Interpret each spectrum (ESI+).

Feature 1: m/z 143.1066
55.019,13% = C3H3O+ (loss of C5H12O)
55.055,78% = C4H7+ (loss of C4H8O2)
56.022,4%
56.058,13%
57.071,5% = C4H9+ (loss of C4H6O2)
59.050,5% = C3H7O+ (loss of C5H8O)
68.050,4%
69.034,8% = C4H5O+ (loss of C4H10O)
69.071,8% = C5H9+ (loss of C3H6O2)
81.070,4% = C6H9+ (loss of C2H6O2)
83.086,100% = C6H11+ (loss of C2H4O2)
97.102,34% = C7H13+ (loss of CH2O2)
98.105,21%
108.089,6%
120.024,5%
125.096,6% = C8H13O+ (loss of H2O)
125.116,29%
126.099,12%
Result: Likely formula C8H14O2 ([M+H]+, ion C8H15O2+). Elutes at 298 s.
Ranked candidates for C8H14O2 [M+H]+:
- gamma-Octanolactone, CCCCC1CCC(=O)O1: 7%
- CCCC1CCCC(=O)O1: 6%
- 6-ethyl-4-methyloxan-2-one, CCC1CC(C)CC(=O)O1: 4%
- 5-butan-2-yloxolan-2-one, CCC(C)C1CCC(=O)O1: 3%
- not listed: 80%

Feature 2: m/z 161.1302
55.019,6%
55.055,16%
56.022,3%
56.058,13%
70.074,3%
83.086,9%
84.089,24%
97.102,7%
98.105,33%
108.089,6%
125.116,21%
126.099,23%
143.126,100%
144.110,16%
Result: Fragments with one fitting formula: 97.102 C7H13+, 83.086 C6H11+. No confident formula. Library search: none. Elutes at 298 s.

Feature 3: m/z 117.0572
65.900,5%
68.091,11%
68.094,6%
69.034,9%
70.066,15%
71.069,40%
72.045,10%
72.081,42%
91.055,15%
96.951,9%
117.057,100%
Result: No confident formula. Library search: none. Elutes at 299 s.

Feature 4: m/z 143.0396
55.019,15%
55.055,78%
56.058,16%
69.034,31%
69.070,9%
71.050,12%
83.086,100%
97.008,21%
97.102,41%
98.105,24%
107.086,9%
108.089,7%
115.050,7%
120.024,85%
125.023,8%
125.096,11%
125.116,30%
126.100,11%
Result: Fragments with one fitting formula: 71.050 C4H7O+, 69.070 C5H9+, 69.034 C4H5O+. No confident formula. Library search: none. Elutes at 300 s.

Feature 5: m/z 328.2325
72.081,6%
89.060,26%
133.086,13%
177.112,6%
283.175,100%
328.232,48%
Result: Best ion formula, uncertain: C14H34NO7+. Elutes at 301 s.

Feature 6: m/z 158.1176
56.050,5% = C3H6N+ (loss of C5H10O2)
69.071,7% = C5H9+ (loss of C3H7NO2)
70.066,5% = C4H8N+ (loss of C4H8O2)
72.081,4%
74.024,3%
78.998,3%
82.066,4% = C5H8N+ (loss of C3H8O2)
95.086,13% = C7H11+ (loss of CH5NO2)
97.008,9%
106.992,7%
112.112,80% = C7H14N+ (loss of CH2O2)
125.003,26%
140.107,100% = C8H14NO+ (loss of H2O)
158.117,47% = C8H16NO2+ (precursor)
Result: Likely formula C8H15NO2 ([M+H]+, ion C8H16NO2+). Elutes at 302 s.
Ranked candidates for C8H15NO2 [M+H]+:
- 1-[(2S)-2-hydroxypropyl]piperidin-2-one, CC(O)CN1CCCCC1=O: 25%
- not listed: 75%

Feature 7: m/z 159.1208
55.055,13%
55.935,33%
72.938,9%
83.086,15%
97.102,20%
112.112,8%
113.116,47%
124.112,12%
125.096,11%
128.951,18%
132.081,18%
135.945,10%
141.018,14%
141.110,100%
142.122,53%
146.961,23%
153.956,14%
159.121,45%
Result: The ion is C8H16NO2+. The selected precursor is its M+1 isotope peak. Elutes at 303 s.

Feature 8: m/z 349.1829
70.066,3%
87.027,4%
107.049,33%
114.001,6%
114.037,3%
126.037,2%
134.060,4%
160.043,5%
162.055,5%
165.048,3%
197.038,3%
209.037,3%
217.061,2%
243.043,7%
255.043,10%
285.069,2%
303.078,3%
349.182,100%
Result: The ion is C14H30NaO8+. Another ion of the same compound would help confirm this. Elutes at 305 s.

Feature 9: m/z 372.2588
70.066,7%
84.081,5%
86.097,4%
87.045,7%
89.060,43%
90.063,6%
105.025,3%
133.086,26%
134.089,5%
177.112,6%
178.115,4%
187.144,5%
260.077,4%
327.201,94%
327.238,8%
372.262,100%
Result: Likely formula C16H34O8 ([M+NH4]+, ion C16H38NO8+). Elutes at 305 s.

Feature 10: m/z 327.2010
87.044,5% = C4H7O2+
89.060,100% = C4H9O2+ from *CCOCCO
133.086,58% = C6H13O3+ from *CCOCCOCCO
177.112,19% = C8H17O4+ from *CCOCCOCCOCCO
208.029,3%
221.138,4%
239.148,4%
283.175,4%
327.201,65% = C14H31O8+ (precursor)
Result: [M+H]+ of C14H30O8, probably heptaethylene glycol, OCCOCCOCCOCCOCCOCCOCCO. Elutes at 305 s.
Ranked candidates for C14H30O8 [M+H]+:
- heptaethylene glycol, OCCOCCOCCOCCOCCOCCOCCO: 85%
- not listed: 15%

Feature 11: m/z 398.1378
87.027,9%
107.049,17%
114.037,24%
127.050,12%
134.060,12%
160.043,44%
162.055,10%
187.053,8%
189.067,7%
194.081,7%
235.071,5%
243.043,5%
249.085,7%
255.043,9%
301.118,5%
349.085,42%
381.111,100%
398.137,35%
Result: The ion is C17H24N3O6S+. Elutes at 305 s.

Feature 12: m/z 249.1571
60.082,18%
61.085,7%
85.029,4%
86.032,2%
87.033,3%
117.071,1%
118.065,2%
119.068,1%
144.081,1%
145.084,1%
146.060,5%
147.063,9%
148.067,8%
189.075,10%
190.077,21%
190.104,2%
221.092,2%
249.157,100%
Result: Best ion formula, uncertain: C12H22N2NaO2+. Another ion of the same compound would help confirm this. Elutes at 306 s.

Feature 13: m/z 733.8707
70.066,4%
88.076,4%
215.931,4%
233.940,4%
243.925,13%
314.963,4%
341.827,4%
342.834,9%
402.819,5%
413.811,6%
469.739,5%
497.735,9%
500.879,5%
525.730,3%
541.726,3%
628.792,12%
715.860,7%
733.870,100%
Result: Fragments with one fitting formula: 88.076 C4H10NO+. No confident formula. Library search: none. Elutes at 306 s.

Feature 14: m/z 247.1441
60.082,69% = C3H10N+ protonated trimethylamine
85.029,13% = C4H5O2+ (loss of C10H14N2)
86.032,5%
118.065,12% = C8H8N+ from *c1c[nH]c2ccccc12
144.081,12% = C10H10N+ (loss of C4H9NO2)
146.060,52% = C9H8NO+ (loss of C5H11NO)
170.060,4% = C11H8NO+ (loss of C3H11NO)
188.070,100% = C11H10NO2+ from *C(Cc1c[nH]c2ccccc12)C(=O)O
247.144,10% = C14H19N2O2+ (precursor)
Result: [M]+ of C14H19N2O2, probably Hypaphorine, C[N+](C)(C)C(Cc1c[nH]c2ccccc12)C(=O)O. Class: Carboxylic acids and derivatives. Elutes at 307 s.
Ranked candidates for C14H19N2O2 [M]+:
- Hypaphorine, C[N+](C)(C)C(Cc1c[nH]c2ccccc12)C(=O)O: 90%
- not listed: 10%

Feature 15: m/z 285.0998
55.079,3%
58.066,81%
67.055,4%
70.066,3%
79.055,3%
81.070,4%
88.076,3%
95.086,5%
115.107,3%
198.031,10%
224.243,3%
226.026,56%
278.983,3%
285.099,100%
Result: Neutral losses: C3H9N to 226.026. Fragments with one fitting formula: 95.086 C7H11+, 81.070 C6H9+. No confident formula. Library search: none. Elutes at 308 s.

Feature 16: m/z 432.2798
87.044,7% = C4H7O2+
89.060,100% = C4H9O2+ from *CCOCCO
107.070,4%
133.086,33% = C6H13O3+ from *CCOCCOCCO
177.113,4% = C8H17O4+ from *CCOCCOCCOCCO
415.253,99%
432.279,89% = C18H42NO10+ (precursor)
Result: [M+NH4]+ of C18H38O10, probably Nonaethylene glycol, OCCOCCOCCOCCOCCOCCOCCOCCOCCO. Class: Organooxygen compounds. Elutes at 310 s.
Ranked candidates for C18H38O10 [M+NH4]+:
- Nonaethylene glycol, OCCOCCOCCOCCOCCOCCOCCOCCOCCO: 85%
- not listed: 15%

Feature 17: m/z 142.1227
55.019,3% = C3H3O+ (loss of C5H13N)
55.055,11% = C4H7+ (loss of C4H9NO)
56.943,2%
57.071,2% = C4H9+ (loss of C4H7NO)
68.050,3% = C4H6N+ (loss of C4H10O)
69.034,3% = C4H5O+ (loss of C4H11N)
69.070,3% = C5H9+ (loss of C3H7NO)
72.938,2%
83.086,7% = C6H11+ (loss of C2H5NO)
96.081,3% = C6H10N+ (loss of C2H6O)
97.102,8% = C7H13+ (loss of CH3NO)
113.964,3%
114.091,2% = C6H12NO+ (loss of C2H4)
118.968,9%
120.024,12%
124.112,8% = C8H14N+ (loss of H2O)
125.096,3% = C8H13O+ (loss of NH3)
142.123,100% = C8H16NO+ (precursor)
Result: The ion is C8H16NO+. Elutes at 310 s.

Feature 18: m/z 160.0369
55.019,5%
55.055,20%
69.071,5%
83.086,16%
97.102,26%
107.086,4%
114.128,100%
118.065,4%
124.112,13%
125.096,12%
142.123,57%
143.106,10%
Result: No confident formula. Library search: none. Elutes at 310 s.

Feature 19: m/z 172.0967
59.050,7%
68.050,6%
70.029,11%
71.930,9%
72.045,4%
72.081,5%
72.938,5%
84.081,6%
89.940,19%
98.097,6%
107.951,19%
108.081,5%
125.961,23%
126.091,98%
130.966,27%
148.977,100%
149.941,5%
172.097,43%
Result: The ion is C8H14NO3+. Much of the strong signal is not assigned to this ion. Elutes at 311 s.

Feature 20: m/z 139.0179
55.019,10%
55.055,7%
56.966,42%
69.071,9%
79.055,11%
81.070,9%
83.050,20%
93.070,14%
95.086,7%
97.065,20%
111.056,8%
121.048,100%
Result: No confident formula. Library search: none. Elutes at 312 s.

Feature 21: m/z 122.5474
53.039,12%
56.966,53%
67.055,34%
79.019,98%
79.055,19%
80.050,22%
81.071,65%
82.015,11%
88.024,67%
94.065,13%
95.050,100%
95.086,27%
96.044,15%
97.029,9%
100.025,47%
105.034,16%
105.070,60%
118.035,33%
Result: No confident formula. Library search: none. Elutes at 323 s.

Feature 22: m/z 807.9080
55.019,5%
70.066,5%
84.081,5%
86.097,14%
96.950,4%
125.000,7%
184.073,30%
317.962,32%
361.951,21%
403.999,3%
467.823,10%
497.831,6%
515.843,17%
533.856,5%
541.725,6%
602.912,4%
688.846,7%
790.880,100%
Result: Fragments with one fitting formula: 86.097 C5H12N+, 84.081 C5H10N+. No confident formula. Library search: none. Elutes at 326 s.

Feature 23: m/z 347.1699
81.070,8% = C6H9+
85.029,11% = C4H5O2+
93.070,40% = C7H9+
95.013,9% = C5H3O2+
95.086,23% = C7H11+
107.086,76% = C8H11+
112.100,7%
113.103,5%
135.117,100% = C10H15+
141.018,41% = C6H5O4+
153.127,89% = C10H17O+ (loss of C6H10O7)
159.028,8% = C6H7O5+ (loss of C10H20O3)
171.138,18% = C10H19O2+ (loss of C6H8O6)
265.141,5%
293.137,8%
303.023,14%
311.148,23%
347.170,7% = C16H27O8+ (precursor)
Result: Likely formula C16H26O8 ([M+H]+, ion C16H27O8+). Elutes at 334 s.

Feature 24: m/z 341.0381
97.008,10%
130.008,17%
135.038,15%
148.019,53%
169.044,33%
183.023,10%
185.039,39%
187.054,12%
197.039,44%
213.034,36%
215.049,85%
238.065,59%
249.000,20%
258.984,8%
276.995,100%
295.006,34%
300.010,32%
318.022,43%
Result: No confident formula. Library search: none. Elutes at 343 s.

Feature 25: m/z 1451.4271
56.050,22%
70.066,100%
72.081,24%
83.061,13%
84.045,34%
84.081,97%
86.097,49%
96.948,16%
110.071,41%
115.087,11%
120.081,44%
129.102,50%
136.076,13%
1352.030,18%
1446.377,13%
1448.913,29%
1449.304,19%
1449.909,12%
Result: Fragments with one fitting formula: 129.102 C6H13N2O+, 120.081 C8H10N+, 115.087 C5H11N2O+, 110.071 C5H8N3+, 86.097 C5H12N+, 84.081 C5H10N+, 84.045 C4H6NO+, 83.061 C4H7N2+, 72.081 C4H10N+, 70.066 C4H8N+. No confident formula. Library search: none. Elutes at 354 s.

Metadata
Sample origin: Homo sapiens
Study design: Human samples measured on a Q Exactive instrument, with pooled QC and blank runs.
Method: Q Exactive
Study: data grenoble-08-06-2020-blabla
